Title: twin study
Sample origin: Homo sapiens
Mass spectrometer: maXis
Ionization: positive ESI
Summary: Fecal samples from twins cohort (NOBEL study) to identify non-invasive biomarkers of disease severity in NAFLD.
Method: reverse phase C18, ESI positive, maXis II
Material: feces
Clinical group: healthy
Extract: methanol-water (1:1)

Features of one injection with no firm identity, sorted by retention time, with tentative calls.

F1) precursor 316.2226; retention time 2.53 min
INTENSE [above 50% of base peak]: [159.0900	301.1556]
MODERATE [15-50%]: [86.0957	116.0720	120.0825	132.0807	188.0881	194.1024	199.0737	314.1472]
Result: Best ion formula, uncertain: C15H30N3O4+. A better scan would help confirm this. Some main peaks are unassigned, so the spectrum may be mixed.

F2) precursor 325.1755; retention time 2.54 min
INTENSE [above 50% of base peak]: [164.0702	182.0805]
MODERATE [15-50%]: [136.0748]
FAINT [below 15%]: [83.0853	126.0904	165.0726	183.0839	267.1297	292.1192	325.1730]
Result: Ion C16H25N2O5+, likely [M+H]+ of C16H24N2O5; structure open. A better scan would help confirm this.
Annotated peaks: 126.0904 = C7H12NO+; 136.0748 = C8H10NO+; 164.0702 = C9H10NO2+; 182.0805 = C9H12NO3+; 325.1730 = C16H25N2O5+ precursor

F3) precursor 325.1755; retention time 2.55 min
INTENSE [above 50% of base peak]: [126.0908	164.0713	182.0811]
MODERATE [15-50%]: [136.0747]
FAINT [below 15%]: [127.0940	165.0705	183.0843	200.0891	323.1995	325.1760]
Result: Ion C16H25N2O5+, likely [M+H]+ of C16H24N2O5; structure open. A better scan would help confirm this.
Annotated peaks: 126.0908 = C7H12NO+; 136.0747 = C8H10NO+; 182.0811 = C9H12NO3+; 325.1760 = C16H25N2O5+ precursor

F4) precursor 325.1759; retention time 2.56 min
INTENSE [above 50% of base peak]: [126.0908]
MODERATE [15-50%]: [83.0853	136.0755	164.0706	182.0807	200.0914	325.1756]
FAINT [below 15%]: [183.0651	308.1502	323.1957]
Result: Best ion formula, uncertain: C16H25N2O5+.
Annotated peaks: 83.0853 = C6H11+; 126.0908 = C7H12NO+; 136.0755 = C8H10NO+; 164.0706 = C9H10NO2+; 182.0807 = C9H12NO3+; 183.0651 = C9H11O4+; 200.0914 = C9H14NO4+; 325.1756 = C16H25N2O5+ precursor

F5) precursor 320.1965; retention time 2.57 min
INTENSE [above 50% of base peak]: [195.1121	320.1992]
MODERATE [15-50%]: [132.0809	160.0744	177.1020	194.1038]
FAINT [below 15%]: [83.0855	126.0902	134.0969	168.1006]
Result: Tentative formulas, best first: C17H26N3O3+ 0.87. If right, neutral C17H25N3O3, [M+H]+. Under C17H26N3O3+: assigned ions: 195.1121 C10H15N2O2+, 177.1020 C10H13N2O+, 168.1006 C9H14NO2+, 160.0744 C10H10NO+, 132.0809 C9H10N+, 126.0902 C7H12NO+, 83.0855 C6H11+.

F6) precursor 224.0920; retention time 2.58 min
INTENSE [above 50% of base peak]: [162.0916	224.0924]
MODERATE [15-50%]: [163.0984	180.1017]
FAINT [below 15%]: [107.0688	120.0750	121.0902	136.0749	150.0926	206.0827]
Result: Ion C11H14NO4+, likely [M+H]+ of C11H13NO4; structure open. A better scan would help confirm this.
Annotated peaks: 136.0749 = C8H10NO+ loss of C3H4O3; 162.0916 = C10H12NO+ loss of CH2O3; 163.0984 = C10H13NO+•; 180.1017 = C10H14NO2+ loss of CO2; 224.0924 = C11H14NO4+ precursor
Structure candidates for C11H13NO4 [M+H]+, most likely first: 0.35 methyl 2-(phenylmethoxycarbonylamino)acetate, COC(=O)CNC(=O)OCc1ccccc1; 0.65 none of these

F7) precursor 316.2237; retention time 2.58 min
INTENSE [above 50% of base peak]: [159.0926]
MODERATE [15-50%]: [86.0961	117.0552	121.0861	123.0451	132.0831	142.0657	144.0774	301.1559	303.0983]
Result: Best ion formula, uncertain: C15H30N3O4+. A better scan would help confirm this.

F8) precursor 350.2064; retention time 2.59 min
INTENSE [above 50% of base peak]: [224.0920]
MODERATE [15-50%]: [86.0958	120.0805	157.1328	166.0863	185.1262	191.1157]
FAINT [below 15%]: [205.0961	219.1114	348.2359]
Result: Best ion formula, uncertain: C18H28N3O4+.
Annotated peaks: 86.0958 = C5H12N+; 120.0805 = C8H10N+; 157.1328 = C8H17N2O+; 166.0863 = C9H12NO2+; 205.0961 = C11H13N2O2+; 219.1114 = C12H15N2O2+; 224.0920 = C11H14NO4+
Structure candidates for C18H27N3O4 [M+H]+, most likely first: 0.14 Ala-Leu-Phe, CC(C)CC(NC(=O)C(C)N)C(=O)NC(Cc1ccccc1)C(=O)O; 0.09 Ile-Ala-Phe, CCC(C)C(N)C(=O)NC(C)C(=O)NC(Cc1ccccc1)C(=O)O; 0.06 Leu-Ala-Phe, CC(C)CC(N)C(=O)NC(C)C(=O)NC(Cc1ccccc1)C(=O)O; 0.05 Ala-Ile-Phe, CCC(C)C(NC(=O)C(C)N)C(=O)NC(Cc1ccccc1)C(=O)O; 0.03 Ala-Phe-Leu, CC(C)CC(NC(=O)C(Cc1ccccc1)NC(=O)C(C)N)C(=O)O; 0.63 none of these
